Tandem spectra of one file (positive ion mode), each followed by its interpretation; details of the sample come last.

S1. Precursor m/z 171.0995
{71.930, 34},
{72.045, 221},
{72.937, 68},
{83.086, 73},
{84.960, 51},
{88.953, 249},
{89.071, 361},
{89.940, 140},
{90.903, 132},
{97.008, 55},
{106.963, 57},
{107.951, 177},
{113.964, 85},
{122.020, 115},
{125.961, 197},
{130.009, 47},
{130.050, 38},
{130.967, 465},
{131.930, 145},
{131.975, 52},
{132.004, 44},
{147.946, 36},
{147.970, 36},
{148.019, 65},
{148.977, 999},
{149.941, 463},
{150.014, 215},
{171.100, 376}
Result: Composition C7H16NaO3+; not identified further. This ion alone may not settle the call. Much of the strong signal is not assigned to this ion. tR 1.4 min.

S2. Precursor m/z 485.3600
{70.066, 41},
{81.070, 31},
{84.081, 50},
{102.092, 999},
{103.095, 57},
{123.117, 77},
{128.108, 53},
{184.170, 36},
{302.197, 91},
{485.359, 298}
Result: [M+H]+ of C26H48N2O6, probably CC1(C)CC(OC(=O)CCC(=O)OC2CC(C)(C)N(CCO)C(C)(C)C2)CC(C)(C)N1CCO. Class: Piperidines. (p = 0.72). tR 1.5 min.
Candidates for C26H48N2O6 [M+H]+, with the chance of each: CC1(C)CC(OC(=O)CCC(=O)OC2CC(C)(C)N(CCO)C(C)(C)C2)CC(C)(C)N1CCO (72%); CCON1C(C)(C)CC(OC(=O)CCC(=O)OC2CC(C)(C)N(OCC)C(C)(C)C2)CC1(C)C (4%); none of these (24%)
Annotated peaks: 70.066 C4H8N+; 84.081 C5H10N+ tetrahydropyridinium (piperidine type); 102.092 C5H12NO+; 123.117 C9H15+; 128.108 C7H14NO+; 302.197 C15H28NO5+ (piece *OC(=O)CCC(=O)OC1CC(C)(C)N(CCO)C(C)(C)C1); 485.359 C26H49N2O6+ (precursor)

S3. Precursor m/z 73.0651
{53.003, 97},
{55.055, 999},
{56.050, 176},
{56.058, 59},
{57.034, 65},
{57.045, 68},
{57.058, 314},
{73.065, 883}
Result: Ion C4H9O+, likely [M+H]+ of C4H8O; structure open. (p = 0.96). tR 1.5 min.
Candidates for C4H8O [M+H]+, with the chance of each: 2-methylpropanal, CC(C)C=O (22%); Butanone, CCC(C)=O (11%); none of these (67%)
Annotated peaks: 55.055 C4H7+ loss of H2O; 57.034 C3H5O+ loss of CH4; 73.065 C4H9O+ (precursor)

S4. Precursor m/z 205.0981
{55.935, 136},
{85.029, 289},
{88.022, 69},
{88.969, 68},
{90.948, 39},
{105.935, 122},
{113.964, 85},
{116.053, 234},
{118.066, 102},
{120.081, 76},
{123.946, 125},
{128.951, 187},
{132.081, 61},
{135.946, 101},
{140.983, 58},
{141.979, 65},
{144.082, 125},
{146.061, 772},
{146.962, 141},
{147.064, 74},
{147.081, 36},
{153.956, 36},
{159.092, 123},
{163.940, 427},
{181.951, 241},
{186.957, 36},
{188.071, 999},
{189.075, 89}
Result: Neutral losses: NH3 to 188.071, CH2O2 to 159.092. Fragments with one fitting formula: 159.092 C10H11N2+, 144.082 C10H10N+, 132.081 C9H10N+, 120.081 C8H10N+, 118.066 C8H8N+, 85.029 C4H5O2+. tR 1.5 min.

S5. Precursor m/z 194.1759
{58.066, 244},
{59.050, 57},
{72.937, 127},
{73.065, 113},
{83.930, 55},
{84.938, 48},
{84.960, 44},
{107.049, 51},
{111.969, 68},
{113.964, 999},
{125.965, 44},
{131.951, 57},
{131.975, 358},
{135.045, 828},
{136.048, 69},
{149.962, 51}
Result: Best ion formula, uncertain: C9H24NO3+. The call may need more than this one scan. Much of the strong signal is not assigned to this ion. tR 1.5 min.

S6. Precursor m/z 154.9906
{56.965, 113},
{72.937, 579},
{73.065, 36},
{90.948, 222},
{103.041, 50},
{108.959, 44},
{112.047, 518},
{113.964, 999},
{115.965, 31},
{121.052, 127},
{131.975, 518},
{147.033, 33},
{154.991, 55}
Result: Reads as inorganic or metal-containing ion. (p = 0.80). tR 1.5 min.

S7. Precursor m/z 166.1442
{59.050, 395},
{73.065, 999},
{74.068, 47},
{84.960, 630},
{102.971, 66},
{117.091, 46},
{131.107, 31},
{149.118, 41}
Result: Ion C7H20NO3+, likely [M+NH4]+ of C7H16O3; structure open. Class: Organooxygen compounds. (p = 0.79). tR 1.5 min.
Candidates for C7H16O3 [M+NH4]+, with the chance of each: 1-(1-methoxypropan-2-yloxy)propan-2-ol, COCC(C)OCC(C)O (19%); 2-(2-methoxypropoxy)propan-1-ol, COC(C)COC(C)CO (3%); 1-(2-methoxypropoxy)propan-2-ol, COC(C)COCC(C)O (3%); none of these (75%)
Annotated peaks: 59.050 C3H7O+; 73.065 C4H9O+ loss of C3H11NO2; 117.091 C6H13O2+ loss of CH7NO; 149.118 C7H17O3+ loss of NH3

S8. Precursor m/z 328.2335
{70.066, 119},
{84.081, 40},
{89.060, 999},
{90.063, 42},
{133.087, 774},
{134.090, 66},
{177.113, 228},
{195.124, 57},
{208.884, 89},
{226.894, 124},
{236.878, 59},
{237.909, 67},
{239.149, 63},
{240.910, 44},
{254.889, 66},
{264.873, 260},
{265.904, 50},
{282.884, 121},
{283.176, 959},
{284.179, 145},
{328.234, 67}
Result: Best ion formula, uncertain: C14H34NO7+. (p = 0.71). tR 1.5 min.
Candidates for C14H30O7 [M+NH4]+, with the chance of each: CCOCCOCCOCCOCCOCCOCCO (28%); CCC(O)COCCOCCOCCOCCOCCO (7%); none of these (65%)
Annotated peaks: 89.060 C4H9O2+; 133.087 C6H13O3+; 177.113 C8H17O4+; 195.124 C8H19O5+; 239.149 C10H23O6+ loss of C4H11NO; 283.176 C12H27O7+ loss of C2H7N; 328.234 C14H34NO7+ (precursor)

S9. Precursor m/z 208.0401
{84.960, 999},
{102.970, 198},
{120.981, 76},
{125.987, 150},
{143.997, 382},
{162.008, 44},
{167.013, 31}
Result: Reads as calcium adduct ion (CaC7H10N3O2+). (p = 0.80). tR 1.6 min.

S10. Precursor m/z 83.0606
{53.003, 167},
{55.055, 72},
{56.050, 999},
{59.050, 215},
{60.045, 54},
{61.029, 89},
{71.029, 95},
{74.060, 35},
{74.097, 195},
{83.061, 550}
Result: Ion C4H7N2+, likely [M+H]+ of C4H6N2; structure open. (p = 0.89). tR 1.6 min.
Candidates for C4H6N2 [M+H]+, with the chance of each: Fomepizole, Cc1cn[nH]c1 (40%); 4-methylimidazole, Cc1cnc[nH]1 (8%); none of these (52%)
Annotated peaks: 56.050 C3H6N+ loss of HCN; 83.061 C4H7N2+ (precursor)

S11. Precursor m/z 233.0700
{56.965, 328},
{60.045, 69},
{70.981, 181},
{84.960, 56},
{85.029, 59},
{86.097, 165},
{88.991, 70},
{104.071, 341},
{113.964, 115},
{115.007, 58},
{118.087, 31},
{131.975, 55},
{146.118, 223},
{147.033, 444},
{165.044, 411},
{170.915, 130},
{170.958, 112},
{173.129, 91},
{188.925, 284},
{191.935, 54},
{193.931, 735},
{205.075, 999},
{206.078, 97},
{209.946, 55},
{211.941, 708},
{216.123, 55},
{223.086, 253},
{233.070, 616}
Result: Reads as metal adduct ion. (p = 0.56). tR 1.6 min.

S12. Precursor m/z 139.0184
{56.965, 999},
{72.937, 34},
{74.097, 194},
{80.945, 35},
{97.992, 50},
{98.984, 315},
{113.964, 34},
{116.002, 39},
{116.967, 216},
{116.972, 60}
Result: Reads as inorganic or metal-containing ion. (p = 0.80). tR 1.6 min.

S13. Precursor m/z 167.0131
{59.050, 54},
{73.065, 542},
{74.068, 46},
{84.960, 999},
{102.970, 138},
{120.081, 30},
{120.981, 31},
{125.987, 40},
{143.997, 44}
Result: Reads as inorganic or metal-containing ion. (p = 0.80). tR 1.6 min.

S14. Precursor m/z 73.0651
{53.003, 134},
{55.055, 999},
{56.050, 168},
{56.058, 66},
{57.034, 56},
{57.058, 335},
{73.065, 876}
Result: Ion C4H9O+, likely [M+H]+ of C4H8O; structure open. Class: Organooxygen compounds. (p = 0.97). tR 1.7 min.
Candidates for C4H8O [M+H]+, with the chance of each: 2-methylpropanal, CC(C)C=O (22%); Butanone, CCC(C)=O (11%); none of these (67%)
Annotated peaks: 55.055 C4H7+ loss of H2O; 57.034 C3H5O+ loss of CH4; 73.065 C4H9O+ (precursor)

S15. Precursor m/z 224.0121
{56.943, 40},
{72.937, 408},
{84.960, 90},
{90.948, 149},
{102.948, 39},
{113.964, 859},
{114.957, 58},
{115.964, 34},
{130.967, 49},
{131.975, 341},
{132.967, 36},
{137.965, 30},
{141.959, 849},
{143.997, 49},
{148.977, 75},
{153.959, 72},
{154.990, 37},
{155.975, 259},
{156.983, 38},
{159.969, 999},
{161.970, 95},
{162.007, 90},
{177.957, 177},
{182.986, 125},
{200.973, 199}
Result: Reads as inorganic or metal-containing ion. (p = 0.80). tR 1.7 min.

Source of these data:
Organism or sample type: Mus musculus
Instrument: Q Exactive
Study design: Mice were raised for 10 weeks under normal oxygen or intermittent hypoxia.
Material: pulmonary artery
Data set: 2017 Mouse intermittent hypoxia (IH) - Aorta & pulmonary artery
